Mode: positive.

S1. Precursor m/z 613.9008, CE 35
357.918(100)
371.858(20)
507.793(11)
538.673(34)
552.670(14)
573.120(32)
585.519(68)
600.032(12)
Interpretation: Reads as inorganic or metal-containing ion. Confidence 0.65. The spectrum may be mixed. RT 1824 s.

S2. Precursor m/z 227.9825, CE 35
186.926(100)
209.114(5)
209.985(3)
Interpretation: Reads as inorganic or metal-containing ion. Confidence 0.65. RT 1839 s.

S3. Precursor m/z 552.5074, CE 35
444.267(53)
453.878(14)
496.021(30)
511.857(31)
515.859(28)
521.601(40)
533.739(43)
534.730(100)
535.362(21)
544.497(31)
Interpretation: Reads as inorganic or metal-containing ion. Confidence 0.65. The spectrum may be mixed. RT 1857 s.

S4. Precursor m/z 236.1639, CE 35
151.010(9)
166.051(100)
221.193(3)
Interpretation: Tentative composition C14H22NO2+. This scan alone may not settle the call. Some main peaks are unassigned, so the spectrum may be mixed. The spectrum may be mixed. RT 1858 s.

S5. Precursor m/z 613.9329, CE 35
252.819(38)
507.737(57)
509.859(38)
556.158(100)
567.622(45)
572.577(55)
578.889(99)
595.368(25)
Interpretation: Reads as inorganic or metal-containing ion. Confidence 0.65. RT 1861 s.

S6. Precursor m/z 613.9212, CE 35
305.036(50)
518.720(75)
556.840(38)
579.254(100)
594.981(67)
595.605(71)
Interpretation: Reads as inorganic or metal-containing ion. Confidence 0.65. The spectrum may be mixed. RT 1863 s.

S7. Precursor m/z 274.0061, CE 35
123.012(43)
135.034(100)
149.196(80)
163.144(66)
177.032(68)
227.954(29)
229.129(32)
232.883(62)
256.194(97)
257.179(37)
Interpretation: Formula: undetermined. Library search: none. RT 1890 s.

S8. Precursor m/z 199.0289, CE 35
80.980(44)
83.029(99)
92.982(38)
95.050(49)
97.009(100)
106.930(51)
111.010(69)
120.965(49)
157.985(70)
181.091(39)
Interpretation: Formula: undetermined. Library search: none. The spectrum may be mixed. RT 1893 s.

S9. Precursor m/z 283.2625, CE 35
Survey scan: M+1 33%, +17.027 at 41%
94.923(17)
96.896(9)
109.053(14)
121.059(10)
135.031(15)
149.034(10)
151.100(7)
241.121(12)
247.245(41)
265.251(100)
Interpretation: Tentative composition C18H35O2+. RT 1922 s.

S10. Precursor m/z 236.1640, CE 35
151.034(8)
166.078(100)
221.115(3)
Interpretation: Tentative composition C14H22NO2+. Some main peaks are unassigned, so the spectrum may be mixed. RT 1931 s.

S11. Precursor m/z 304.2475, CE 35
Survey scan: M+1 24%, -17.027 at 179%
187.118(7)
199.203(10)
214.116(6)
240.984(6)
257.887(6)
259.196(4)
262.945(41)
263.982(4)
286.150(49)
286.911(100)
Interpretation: Tentative composition C16H34NO4+. Another ion of the same compound would help confirm this. Some main peaks are unassigned, so the spectrum may be mixed. RT 1946 s.

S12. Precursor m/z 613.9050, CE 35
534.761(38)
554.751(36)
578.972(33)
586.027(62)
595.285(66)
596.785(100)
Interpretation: Reads as inorganic or metal-containing ion. Confidence 0.65. The spectrum may be mixed. RT 1948 s.

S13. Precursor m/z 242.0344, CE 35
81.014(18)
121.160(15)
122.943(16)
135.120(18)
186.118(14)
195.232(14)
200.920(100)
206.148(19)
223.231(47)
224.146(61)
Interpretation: Formula: undetermined. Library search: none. RT 1966 s.

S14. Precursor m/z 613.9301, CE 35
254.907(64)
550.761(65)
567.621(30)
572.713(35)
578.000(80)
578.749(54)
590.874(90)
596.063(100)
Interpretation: Reads as inorganic or metal-containing ion. Confidence 0.65. The spectrum may be mixed. RT 2014 s.

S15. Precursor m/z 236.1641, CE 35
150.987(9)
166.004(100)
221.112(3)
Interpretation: Tentative composition C14H22NO2+. This scan alone may not settle the call. Some main peaks are unassigned, so the spectrum may be mixed. RT 2034 s.

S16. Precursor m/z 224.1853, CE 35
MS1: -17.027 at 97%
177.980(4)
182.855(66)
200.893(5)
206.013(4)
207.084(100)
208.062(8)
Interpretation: Reads as siloxane background ion. This scan alone may not settle the call. Confidence 0.93. RT 2048 s.

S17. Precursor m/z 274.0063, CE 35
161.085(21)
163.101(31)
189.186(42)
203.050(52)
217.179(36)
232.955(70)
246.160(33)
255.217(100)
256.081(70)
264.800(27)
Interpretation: Formula: undetermined. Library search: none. RT 2050 s.

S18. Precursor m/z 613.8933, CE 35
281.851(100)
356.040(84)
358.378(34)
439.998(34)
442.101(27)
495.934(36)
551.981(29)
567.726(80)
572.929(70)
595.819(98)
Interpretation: Reads as inorganic or metal-containing ion. Confidence 0.65. The spectrum may be mixed. RT 2055 s.

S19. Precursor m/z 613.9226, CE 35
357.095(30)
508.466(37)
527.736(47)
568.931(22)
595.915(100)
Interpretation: Reads as inorganic or metal-containing ion. Confidence 0.65. The spectrum may be mixed. RT 2095 s.

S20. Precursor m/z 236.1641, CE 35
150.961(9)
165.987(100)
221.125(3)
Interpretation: Tentative composition C14H22NO2+. This scan alone may not settle the call. Some main peaks are unassigned, so the spectrum may be mixed. RT 2158 s.

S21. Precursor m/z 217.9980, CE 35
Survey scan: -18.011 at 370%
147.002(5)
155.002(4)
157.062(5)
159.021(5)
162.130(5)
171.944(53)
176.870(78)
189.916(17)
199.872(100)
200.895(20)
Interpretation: Reads as inorganic or metal-containing ion. Confidence 0.65. RT 2181 s.

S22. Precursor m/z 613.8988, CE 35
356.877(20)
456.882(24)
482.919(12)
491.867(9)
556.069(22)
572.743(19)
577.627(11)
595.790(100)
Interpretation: Reads as inorganic or metal-containing ion. Confidence 0.65. RT 2206 s.

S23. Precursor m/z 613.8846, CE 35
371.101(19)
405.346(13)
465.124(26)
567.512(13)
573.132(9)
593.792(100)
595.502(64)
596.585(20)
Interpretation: Reads as inorganic or metal-containing ion. Confidence 0.65. The spectrum may be mixed. RT 2209 s.

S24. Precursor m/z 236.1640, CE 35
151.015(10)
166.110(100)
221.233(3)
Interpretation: Tentative composition C14H22NO2+. This scan alone may not settle the call. Some main peaks are unassigned, so the spectrum may be mixed. RT 2259 s.

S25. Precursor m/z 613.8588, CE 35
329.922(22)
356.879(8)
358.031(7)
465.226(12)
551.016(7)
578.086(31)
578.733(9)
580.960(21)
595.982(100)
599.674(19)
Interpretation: Reads as inorganic or metal-containing ion. Confidence 0.65. RT 2308 s.

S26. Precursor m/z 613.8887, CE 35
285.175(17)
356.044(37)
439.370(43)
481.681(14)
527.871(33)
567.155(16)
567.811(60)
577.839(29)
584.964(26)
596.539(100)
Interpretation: Reads as inorganic or metal-containing ion. Confidence 0.65. RT 2358 s.

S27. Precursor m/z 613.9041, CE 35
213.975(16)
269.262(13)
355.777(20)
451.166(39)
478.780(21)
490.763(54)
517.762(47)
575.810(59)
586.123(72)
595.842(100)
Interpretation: Reads as inorganic or metal-containing ion. Confidence 0.65. The spectrum may be mixed. RT 2376 s.

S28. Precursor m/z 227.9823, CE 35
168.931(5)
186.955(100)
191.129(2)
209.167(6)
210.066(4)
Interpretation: Tentative formulas, best first: C6H8Cl2NO4+ 0.13. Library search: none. RT 2433 s.

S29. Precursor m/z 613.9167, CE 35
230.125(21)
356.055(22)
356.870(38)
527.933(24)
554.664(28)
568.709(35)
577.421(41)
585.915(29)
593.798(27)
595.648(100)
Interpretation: Reads as inorganic or metal-containing ion. Confidence 0.65. The spectrum may be mixed. RT 2476 s.

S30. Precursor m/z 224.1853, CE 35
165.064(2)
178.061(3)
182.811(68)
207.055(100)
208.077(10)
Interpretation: Tentative composition C10H26NO4+. Another ion of the same compound would help confirm this. Some main peaks are unassigned, so the spectrum may be mixed. The spectrum may be mixed. RT 2529 s.

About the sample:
Mass spectrometer: LTQ-FT (Thermo Fisher Scientific)
Sample: blank injection
Project: LC-MS analysis of parsley
Repository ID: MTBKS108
